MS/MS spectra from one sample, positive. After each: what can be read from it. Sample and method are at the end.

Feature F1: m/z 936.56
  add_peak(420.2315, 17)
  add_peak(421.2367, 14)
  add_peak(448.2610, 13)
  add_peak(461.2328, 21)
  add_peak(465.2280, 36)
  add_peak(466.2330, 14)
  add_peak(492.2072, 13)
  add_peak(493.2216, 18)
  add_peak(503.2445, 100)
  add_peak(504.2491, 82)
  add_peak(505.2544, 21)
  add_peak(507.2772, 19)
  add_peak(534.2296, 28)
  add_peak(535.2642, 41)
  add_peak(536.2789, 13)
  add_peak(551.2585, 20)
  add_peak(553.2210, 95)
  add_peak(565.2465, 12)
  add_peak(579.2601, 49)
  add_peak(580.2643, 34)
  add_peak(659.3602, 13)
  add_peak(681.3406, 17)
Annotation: No formula scored well. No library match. Eluted at 630 s.

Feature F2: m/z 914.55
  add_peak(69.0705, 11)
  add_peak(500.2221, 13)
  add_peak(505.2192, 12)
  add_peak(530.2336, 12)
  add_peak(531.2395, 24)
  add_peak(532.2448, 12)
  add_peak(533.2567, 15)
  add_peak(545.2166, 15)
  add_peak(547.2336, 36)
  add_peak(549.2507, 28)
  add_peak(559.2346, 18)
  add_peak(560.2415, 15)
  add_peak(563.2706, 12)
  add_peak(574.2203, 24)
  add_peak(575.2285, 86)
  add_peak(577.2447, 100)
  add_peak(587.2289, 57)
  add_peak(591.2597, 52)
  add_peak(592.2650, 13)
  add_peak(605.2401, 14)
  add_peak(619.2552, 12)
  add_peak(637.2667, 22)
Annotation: By mass alone: 69.0705 C5H9+. No formula scored well. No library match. Eluted at 631 s.

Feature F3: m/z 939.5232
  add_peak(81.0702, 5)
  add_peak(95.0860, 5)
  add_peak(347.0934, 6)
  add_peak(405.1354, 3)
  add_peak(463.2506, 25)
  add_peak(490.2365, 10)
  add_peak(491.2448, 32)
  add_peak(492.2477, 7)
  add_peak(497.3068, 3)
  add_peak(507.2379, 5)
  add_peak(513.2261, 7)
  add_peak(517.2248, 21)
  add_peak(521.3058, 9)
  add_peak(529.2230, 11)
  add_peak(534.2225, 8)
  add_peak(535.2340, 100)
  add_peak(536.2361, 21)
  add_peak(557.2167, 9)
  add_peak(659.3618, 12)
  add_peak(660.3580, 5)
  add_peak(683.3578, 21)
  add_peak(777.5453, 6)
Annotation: By mass alone: 95.0860 C7H11+, 81.0702 C6H9+. No formula scored well. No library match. Eluted at 660 s.

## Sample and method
Source: Euphorbiaceae
Instrument: Q-Exactive Plus
Preparation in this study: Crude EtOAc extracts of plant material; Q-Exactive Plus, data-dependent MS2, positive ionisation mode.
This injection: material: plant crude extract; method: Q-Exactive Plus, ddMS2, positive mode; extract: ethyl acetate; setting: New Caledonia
Dataset: New Caledonian Euphorbiaceae part1
Accession: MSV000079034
